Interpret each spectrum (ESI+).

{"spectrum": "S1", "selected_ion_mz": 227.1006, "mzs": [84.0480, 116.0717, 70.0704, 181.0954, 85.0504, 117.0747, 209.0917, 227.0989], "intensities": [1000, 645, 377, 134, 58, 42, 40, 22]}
The ion is C10H15N2O4+. This scan alone may not settle the call. Much of the strong signal is not assigned to this ion. It comes off at 0.8 min.

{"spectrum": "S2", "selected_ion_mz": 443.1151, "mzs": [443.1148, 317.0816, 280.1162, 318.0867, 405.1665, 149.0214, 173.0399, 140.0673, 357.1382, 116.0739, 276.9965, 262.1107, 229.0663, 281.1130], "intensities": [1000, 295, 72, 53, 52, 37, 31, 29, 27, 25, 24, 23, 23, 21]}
Likely Cc1occc(=O)c1OC1OC(COC2OCC(O)(CO)C2O)C(O)C(O)C1O or a close isomer (C17H24O12, [M+Na]+). It comes off at 1.2 min.
Structure candidates for C17H24O12 [M+Na]+, most likely first: Cc1occc(=O)c1OC1OC(COC2OCC(O)(CO)C2O)C(O)C(O)C1O, p=0.06 | Cc1occc(=O)c1OC1OC(COC2OCC(O)C(O)C2O)C(O)C(O)C1O, p=0.06 | none of these, p=0.88

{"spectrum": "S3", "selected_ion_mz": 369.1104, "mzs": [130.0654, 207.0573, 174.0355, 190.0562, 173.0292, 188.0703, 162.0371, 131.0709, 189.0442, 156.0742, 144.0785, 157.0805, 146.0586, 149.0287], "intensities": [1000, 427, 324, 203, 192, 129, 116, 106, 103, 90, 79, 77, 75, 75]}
[M+H]+ of C16H20N2O6S, probably 3-Indolylmethyldesulfoglucosinolate, OCC1OC(SC(Cc2c[nH]c3ccccc23)=NO)C(O)C(O)C1O. It comes off at 1.6 min.
Structure candidates for C16H20N2O6S [M+H]+, most likely first: 3-Indolylmethyldesulfoglucosinolate, OCC1OC(SC(Cc2c[nH]c3ccccc23)=NO)C(O)C(O)C1O, p=0.74 | none of these, p=0.26

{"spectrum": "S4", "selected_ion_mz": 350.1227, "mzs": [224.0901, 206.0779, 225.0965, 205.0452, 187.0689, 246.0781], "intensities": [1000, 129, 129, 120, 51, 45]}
Ion C17H20NO7+, likely [M+H]+ of C17H19NO7; structure open. It comes off at 2.5 min.

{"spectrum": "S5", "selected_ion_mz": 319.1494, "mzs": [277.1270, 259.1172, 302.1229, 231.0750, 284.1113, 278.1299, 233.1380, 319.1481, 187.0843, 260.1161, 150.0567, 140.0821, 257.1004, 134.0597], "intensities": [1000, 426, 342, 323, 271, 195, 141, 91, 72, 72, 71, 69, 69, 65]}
Ion formula probably C14H19N6O3+. It comes off at 3.1 min.

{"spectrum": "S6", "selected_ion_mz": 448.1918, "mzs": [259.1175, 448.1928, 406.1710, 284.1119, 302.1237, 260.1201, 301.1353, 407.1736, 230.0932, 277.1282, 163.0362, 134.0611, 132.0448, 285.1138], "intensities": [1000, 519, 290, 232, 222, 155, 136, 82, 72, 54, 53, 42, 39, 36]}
[M+H]+ of C19H25N7O6; best candidate, uncertain: NC1=NC2NCC(CNc3ccc(C(=O)NC(CCC(=O)O)C(=O)O)cc3)NC2C(=O)N1. Likely class: Carboxylic acids and derivatives. It comes off at 3.1 min.
Structure candidates for C19H25N7O6 [M+H]+, most likely first: NC1=NC2NCC(CNc3ccc(C(=O)NC(CCC(=O)O)C(=O)O)cc3)NC2C(=O)N1, p=0.58 | none of these, p=0.42

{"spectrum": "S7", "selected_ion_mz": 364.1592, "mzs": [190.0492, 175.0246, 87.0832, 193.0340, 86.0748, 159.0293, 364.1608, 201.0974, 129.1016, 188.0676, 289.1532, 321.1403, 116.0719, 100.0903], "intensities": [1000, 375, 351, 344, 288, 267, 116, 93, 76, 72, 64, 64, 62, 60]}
Ion formula probably C16H22N5O5+. It comes off at 3.2 min.

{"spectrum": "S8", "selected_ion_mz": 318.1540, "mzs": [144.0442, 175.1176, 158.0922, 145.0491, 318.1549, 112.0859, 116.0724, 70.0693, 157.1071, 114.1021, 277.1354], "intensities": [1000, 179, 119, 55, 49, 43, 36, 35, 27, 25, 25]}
[M+H]+ of C15H19N5O3; best candidate, uncertain: N-(1H-indolyl-3-carbonyl)-arginine (2), N=C(N)NCCCC(NC(=O)c1c[nH]c2ccccc12)C(=O)O. Likely class: Carboxylic acids and derivatives. It comes off at 3.2 min.
Structure candidates for C15H19N5O3 [M+H]+, most likely first: N-(1H-indolyl-3-carbonyl)-arginine (2), N=C(N)NCCCC(NC(=O)c1c[nH]c2ccccc12)C(=O)O, p=0.55 | none of these, p=0.45

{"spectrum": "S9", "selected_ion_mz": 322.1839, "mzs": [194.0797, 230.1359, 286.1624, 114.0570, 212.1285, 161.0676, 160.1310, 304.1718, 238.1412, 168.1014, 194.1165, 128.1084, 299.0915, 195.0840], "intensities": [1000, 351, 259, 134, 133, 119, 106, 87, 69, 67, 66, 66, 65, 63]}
Ion C14H28NO7+, likely [M+H]+ of C14H27NO7; structure open. This scan alone may not settle the call. It comes off at 3.2 min.

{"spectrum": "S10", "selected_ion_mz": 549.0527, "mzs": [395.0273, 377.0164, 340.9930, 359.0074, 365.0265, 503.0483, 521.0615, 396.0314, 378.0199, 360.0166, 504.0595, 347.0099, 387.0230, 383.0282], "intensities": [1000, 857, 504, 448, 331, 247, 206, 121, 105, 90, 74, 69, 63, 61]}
Precursor loses CO to 521.0615, CH2O2 to 503.0483. It comes off at 4.2 min.

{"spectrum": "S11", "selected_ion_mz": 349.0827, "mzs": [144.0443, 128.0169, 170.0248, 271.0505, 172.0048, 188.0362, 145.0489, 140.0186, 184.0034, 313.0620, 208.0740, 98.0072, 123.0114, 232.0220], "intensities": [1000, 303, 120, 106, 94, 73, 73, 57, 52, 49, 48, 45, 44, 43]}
Tentative formulas, best first: C16H17N2O5S+ (95% of fragment height). It comes off at 4.3 min.

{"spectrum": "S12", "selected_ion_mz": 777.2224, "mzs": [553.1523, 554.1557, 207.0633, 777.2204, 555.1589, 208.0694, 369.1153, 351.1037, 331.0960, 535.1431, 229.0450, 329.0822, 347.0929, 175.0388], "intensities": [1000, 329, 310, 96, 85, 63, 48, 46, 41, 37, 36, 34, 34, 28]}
Tentatively COc1cc(C=CC(=O)OC2OC(COC3OC(CO)C(O)C(O)C3O)C(OC(=O)C=Cc3cc(OC)c(O)c(OC)c3)C(O)C2O)cc(OC)c1O or a related isomer (C34H42O19, [M+Na]+). It comes off at 4.4 min.
Structure candidates for C34H42O19 [M+Na]+, most likely first: 1,2-Disinapoylgentiobiose, COc1cc(C=CC(=O)OC2OC(COC3OC(CO)C(O)C(O)C3O)C(O)C(O)C2OC(=O)C=Cc2cc(OC)c(O)c(OC)c2)cc(OC)c1O, p=0.21 | Sibiricose A4, COc1cc(C=CC(=O)OC2C(CO)OC(OC3(CO)OC(CO)C(O)C3OC(=O)C=Cc3cc(OC)c(O)c(OC)c3)C(O)C2O)cc(OC)c1O, p=0.07 | COc1cc(C=CC(=O)OCC2OC(OCC3OC(OC(=O)C=Cc4cc(OC)c(O)c(OC)c4)C(O)C(O)C3O)C(O)C(O)C2O)cc(OC)c1O, p=0.06 | COc1cc(C=CC(=O)OC2OC(COC3OC(CO)C(O)C(O)C3O)C(OC(=O)C=Cc3cc(OC)c(O)c(OC)c3)C(O)C2O)cc(OC)c1O, p=0.04 | 3',6-Disinapoylsucrose, COc1cc(C=CC(=O)OCC2OC(OC3(CO)OC(CO)C(O)C3OC(=O)C=Cc3cc(OC)c(O)c(OC)c3)C(O)C(O)C2O)cc(OC)c1O, p=0.04 | none of these, p=0.58

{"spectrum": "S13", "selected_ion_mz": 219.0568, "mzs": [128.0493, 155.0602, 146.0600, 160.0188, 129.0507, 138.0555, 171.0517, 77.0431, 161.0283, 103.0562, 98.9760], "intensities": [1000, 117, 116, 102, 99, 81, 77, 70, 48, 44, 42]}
Ion formula probably C11H11N2OS+. It comes off at 4.5 min.
Structure candidates for C11H10N2OS [M+H]+, most likely first: 2-quinolin-2-ylsulfanylacetamide, NC(=O)CSc1ccc2ccccc2n1, p=0.10 | 3-(Isothiocyanatomethyl)-1-methoxy-1H-indole, COn1cc(CN=C=S)c2ccccc21, p=0.08 | none of these, p=0.82

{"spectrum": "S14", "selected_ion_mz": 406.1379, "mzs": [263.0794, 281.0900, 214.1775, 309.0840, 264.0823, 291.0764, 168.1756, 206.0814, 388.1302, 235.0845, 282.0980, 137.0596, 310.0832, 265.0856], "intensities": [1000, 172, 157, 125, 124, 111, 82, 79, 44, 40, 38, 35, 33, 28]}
Ion formula probably C22H20N3O5+. It comes off at 5.1 min.
Structure candidates for C22H19N3O5 [M+H]+, most likely first: O=C(O)C1CCCN1C(=O)c1cc2c([nH]c3ccccc32)c(-c2ccc(CO)o2)n1 (in silico), p=0.19 | none of these, p=0.81

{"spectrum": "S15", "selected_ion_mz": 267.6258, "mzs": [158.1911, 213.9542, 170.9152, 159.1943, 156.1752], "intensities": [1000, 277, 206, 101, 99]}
No confident match or formula. It comes off at 6.9 min.

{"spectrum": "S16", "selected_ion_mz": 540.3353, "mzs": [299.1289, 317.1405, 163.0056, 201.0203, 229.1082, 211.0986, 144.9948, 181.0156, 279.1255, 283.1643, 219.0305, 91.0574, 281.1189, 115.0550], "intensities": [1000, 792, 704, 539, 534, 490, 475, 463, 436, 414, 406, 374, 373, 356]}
Tentative formulas, best first: C29H50NO6S+ (95% of fragment height). It comes off at 7.2 min.

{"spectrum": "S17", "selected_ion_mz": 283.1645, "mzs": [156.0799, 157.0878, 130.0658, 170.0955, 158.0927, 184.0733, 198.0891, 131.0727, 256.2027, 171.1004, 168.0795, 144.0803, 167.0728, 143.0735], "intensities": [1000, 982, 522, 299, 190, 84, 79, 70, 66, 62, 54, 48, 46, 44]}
Ion formula probably C17H24NaO2+. Another ion of the same compound would help confirm this. Much of the strong signal is not assigned to this ion. It comes off at 7.2 min.

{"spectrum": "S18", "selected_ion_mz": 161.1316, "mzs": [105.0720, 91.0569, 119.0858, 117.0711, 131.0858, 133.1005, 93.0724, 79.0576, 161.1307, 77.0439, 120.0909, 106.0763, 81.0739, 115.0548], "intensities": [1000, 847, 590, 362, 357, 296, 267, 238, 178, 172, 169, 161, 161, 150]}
Precursor loses C2H4 to 133.1005, C3H6 to 119.0858. It comes off at 7.9 min.

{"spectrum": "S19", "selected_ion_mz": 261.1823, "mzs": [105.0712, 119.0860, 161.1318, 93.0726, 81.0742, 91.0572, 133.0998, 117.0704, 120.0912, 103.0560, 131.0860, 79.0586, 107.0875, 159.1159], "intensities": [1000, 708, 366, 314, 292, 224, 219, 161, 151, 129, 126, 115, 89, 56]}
Tentative formulas, best first: C17H25O2+ (58% of fragment height). It comes off at 7.9 min.

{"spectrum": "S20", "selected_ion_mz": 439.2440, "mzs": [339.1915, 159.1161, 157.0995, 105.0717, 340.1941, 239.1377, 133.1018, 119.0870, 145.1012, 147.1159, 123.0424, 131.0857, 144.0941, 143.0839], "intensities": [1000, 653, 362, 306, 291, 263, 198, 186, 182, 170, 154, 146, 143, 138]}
Ion C25H36NaO5+, likely [M+Na]+ of C25H36O5; structure open. It comes off at 8.3 min.
Structure candidates for C25H36O5 [M+Na]+, most likely first: C=C(C)C1CC2(C)C(C)CC(=O)CC2C(OC(=O)C(C)=CC)C1OC(=O)C(C)=CC, p=0.19 | C=C(C)C1CC2(C)C(C)CC(=O)CC2C(OC(=O)C=C(C)C)C1OC(=O)C(C)=CC, p=0.05 | none of these, p=0.76

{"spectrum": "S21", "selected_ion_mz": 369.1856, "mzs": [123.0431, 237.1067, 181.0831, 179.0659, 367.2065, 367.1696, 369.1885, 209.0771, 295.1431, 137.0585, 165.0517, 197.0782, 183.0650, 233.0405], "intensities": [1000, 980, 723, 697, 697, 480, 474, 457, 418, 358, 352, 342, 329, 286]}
Tentative formulas, best first: C17H30NaO7+ (82% of fragment height). It comes off at 12.9 min.

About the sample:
Source given for the study: food metagenome
Acquired on: maXis
Method: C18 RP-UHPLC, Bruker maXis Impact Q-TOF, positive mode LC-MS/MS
Material: food and beverage
Extract: ethanol
Study: Global Foodomics dataset 3500
Accession: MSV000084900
